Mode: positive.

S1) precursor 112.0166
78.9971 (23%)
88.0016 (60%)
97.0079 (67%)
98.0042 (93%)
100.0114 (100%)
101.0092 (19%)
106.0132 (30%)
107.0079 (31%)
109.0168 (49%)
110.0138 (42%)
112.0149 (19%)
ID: Tentative composition CH7NO3P+. This scan alone may not settle the call. Much of the strong signal is not assigned to this ion. RT = 764 s

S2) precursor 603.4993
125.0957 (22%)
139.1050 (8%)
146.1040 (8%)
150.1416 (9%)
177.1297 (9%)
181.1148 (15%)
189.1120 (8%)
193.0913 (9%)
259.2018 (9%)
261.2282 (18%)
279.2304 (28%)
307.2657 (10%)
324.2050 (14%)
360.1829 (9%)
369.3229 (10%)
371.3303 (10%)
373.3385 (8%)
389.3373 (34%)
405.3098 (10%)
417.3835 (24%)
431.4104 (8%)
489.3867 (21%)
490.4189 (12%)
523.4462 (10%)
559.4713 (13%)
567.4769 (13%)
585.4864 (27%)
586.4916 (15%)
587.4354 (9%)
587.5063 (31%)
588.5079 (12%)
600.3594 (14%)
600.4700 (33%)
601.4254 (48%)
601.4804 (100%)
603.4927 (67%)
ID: Mass differences fit H2O to 585.4864, 2 H2O to 567.4769. RT = 765 s

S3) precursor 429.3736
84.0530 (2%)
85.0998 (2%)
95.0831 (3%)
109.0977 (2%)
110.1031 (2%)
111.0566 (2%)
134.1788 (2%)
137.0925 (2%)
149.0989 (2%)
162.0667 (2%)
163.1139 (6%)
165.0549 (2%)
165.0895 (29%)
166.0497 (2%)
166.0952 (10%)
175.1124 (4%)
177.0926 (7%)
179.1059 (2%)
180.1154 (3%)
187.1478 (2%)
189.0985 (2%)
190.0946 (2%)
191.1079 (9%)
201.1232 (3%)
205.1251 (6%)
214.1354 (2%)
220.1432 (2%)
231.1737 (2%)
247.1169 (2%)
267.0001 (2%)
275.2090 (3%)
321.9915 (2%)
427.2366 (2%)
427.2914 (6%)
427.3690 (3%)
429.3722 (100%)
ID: Composition C29H49O2+; not identified further. This scan alone may not settle the call. RT = 766 s

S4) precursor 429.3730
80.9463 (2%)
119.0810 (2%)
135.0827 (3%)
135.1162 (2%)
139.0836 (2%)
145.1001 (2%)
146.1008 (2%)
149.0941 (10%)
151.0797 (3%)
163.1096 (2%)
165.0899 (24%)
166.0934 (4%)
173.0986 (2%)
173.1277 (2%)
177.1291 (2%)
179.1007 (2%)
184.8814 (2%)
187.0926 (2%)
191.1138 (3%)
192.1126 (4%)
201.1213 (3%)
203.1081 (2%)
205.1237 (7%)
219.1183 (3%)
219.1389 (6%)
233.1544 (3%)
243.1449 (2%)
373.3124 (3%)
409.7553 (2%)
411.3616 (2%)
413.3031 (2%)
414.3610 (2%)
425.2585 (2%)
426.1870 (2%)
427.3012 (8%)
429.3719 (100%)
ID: Composition C29H49O2+; not identified further. RT = 767 s

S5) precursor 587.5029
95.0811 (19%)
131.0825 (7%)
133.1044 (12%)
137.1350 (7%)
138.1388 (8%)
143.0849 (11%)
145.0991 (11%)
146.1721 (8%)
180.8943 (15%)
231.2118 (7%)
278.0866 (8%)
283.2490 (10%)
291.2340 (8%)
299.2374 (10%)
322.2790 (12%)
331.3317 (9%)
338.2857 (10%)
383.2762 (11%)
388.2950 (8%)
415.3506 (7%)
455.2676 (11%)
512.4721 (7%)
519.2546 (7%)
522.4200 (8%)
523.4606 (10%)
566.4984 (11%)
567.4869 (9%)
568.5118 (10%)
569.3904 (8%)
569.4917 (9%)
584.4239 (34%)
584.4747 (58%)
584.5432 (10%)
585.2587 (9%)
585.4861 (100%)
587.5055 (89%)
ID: Tentative composition C38H67O4+. RT = 767 s

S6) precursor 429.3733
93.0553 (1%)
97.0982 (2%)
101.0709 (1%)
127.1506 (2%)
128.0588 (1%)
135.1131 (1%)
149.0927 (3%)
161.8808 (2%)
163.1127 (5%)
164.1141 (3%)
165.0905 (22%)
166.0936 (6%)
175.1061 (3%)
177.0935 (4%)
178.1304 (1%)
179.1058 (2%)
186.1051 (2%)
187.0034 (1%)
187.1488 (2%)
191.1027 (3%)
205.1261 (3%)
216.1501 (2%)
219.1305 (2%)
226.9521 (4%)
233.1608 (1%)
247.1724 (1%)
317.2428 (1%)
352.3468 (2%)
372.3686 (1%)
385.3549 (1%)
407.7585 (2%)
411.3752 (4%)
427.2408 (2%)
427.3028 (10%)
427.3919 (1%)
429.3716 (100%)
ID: Composition C29H49O2+; not identified further. RT = 768 s

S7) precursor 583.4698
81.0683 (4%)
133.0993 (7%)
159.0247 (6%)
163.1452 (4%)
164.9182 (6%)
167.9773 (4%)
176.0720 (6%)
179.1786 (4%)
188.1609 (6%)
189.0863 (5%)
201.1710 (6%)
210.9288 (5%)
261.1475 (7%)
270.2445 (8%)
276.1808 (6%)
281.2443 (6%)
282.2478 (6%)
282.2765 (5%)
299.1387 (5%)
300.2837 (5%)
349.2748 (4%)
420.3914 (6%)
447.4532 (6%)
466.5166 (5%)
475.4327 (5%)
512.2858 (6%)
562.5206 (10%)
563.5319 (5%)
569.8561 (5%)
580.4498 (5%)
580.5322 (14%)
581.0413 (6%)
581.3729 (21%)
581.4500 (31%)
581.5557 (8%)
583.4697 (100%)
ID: Tentative composition C38H63O4+. This scan alone may not settle the call. RT = 768 s

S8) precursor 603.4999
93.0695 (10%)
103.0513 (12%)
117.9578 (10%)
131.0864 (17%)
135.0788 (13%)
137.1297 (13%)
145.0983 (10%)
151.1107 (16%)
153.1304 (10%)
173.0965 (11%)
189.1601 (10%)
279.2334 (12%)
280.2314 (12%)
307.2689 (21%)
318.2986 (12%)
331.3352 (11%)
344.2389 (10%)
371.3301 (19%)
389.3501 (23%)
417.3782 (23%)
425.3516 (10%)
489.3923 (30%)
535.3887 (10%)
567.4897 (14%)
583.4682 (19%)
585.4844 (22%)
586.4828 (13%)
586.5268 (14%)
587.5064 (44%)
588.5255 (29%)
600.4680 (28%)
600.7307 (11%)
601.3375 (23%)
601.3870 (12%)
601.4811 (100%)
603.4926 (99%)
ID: Low-mass fragments fit 131.0864 C10H11+, 93.0695 C7H9+. RT = 768 s

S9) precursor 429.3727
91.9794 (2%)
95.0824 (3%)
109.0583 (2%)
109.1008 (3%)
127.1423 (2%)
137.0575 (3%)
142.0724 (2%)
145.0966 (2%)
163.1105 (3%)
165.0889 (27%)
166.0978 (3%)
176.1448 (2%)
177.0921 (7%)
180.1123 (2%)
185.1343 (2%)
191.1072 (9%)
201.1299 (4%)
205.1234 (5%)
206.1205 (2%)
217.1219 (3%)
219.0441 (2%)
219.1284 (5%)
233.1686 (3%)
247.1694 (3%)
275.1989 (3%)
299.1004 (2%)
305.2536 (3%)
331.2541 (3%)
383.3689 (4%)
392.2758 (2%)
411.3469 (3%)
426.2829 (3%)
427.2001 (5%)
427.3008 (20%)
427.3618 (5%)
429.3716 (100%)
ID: Composition C29H49O2+; not identified further. RT = 769 s

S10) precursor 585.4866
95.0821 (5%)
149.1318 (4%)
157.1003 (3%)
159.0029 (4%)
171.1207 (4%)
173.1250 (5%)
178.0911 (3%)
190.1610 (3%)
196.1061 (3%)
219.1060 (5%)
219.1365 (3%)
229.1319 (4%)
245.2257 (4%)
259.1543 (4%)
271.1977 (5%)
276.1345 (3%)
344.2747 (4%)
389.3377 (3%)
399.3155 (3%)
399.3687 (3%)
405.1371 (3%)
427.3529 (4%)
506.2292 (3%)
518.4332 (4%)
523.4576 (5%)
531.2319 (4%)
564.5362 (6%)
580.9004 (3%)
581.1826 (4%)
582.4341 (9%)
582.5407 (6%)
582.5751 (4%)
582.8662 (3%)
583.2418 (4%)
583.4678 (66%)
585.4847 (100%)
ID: Tentative composition C36H66NaO4+. Another ion of the same compound would help confirm this. RT = 769 s

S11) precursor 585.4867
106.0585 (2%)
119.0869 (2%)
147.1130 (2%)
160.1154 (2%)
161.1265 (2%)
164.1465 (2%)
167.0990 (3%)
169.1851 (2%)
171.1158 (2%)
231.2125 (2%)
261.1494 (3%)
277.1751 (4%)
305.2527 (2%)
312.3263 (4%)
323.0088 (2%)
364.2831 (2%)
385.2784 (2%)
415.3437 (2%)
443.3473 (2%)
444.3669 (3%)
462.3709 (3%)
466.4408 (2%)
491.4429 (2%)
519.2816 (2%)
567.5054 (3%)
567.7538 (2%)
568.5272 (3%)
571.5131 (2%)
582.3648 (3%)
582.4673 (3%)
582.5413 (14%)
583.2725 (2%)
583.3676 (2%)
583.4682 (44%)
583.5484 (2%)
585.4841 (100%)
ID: Tentative composition C36H66NaO4+. Another ion of the same compound would help confirm this. RT = 770 s

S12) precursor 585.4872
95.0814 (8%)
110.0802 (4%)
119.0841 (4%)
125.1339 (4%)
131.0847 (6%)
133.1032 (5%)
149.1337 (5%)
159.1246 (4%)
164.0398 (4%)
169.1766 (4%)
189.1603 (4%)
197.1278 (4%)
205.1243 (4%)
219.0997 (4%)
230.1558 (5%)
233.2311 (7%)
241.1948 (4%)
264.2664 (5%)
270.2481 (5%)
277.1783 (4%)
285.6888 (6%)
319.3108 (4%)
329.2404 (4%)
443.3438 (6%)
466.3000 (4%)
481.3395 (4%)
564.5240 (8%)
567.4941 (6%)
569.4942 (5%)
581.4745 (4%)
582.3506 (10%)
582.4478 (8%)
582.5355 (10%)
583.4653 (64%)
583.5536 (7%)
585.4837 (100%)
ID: Tentative composition C36H66NaO4+. Another ion of the same compound would help confirm this. RT = 771 s

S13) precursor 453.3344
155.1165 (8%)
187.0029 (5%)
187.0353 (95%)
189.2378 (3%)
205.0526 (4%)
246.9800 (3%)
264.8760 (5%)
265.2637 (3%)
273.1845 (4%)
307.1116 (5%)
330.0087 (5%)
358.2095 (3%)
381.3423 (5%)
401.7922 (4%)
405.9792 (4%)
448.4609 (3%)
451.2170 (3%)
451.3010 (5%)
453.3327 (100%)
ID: Tentative composition C30H45O3+. This scan alone may not settle the call. RT = 772 s

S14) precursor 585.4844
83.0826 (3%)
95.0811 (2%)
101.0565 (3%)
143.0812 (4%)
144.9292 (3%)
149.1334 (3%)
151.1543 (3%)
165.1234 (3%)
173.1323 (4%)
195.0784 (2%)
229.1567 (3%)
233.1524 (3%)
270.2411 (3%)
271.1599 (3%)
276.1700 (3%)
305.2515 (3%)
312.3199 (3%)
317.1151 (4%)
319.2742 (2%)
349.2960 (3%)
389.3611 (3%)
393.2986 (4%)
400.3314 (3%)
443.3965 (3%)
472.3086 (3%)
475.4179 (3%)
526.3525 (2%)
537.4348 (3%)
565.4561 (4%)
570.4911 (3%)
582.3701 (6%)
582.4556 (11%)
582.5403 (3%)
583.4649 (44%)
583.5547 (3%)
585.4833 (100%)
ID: Tentative composition C38H65O4+. This scan alone may not settle the call. RT = 773 s

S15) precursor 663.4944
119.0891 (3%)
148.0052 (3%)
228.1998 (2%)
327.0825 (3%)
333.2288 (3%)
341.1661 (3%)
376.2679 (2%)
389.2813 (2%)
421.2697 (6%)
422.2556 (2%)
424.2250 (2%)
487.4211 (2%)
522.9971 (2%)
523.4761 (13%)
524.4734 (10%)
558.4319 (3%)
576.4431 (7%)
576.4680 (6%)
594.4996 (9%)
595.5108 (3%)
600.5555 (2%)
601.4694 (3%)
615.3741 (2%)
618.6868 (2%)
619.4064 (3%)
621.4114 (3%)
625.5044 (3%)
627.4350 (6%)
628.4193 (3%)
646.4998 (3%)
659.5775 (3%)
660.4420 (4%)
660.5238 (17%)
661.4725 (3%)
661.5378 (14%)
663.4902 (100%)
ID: Tentative composition C36H72O8P+. This scan alone may not settle the call. RT = 773 s

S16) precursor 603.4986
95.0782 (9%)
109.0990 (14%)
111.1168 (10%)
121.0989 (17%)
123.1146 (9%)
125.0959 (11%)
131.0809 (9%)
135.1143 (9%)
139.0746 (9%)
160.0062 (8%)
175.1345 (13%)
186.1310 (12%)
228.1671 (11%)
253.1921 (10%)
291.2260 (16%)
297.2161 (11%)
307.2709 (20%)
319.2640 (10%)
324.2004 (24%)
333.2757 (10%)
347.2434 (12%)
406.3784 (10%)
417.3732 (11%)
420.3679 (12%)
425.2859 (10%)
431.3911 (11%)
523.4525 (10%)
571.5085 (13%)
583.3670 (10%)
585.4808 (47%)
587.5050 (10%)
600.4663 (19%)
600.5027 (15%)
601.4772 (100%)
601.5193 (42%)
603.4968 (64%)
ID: Composition C38H67O5+; not identified further. This scan alone may not settle the call. RT = 775 s

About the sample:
Sample origin: Mus musculus
Mass spectrometer: maXis
Preparation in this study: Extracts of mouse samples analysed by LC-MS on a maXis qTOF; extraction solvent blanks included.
Sample metadata: genotype: Iga knockout; model: MUP-uPA
Dataset: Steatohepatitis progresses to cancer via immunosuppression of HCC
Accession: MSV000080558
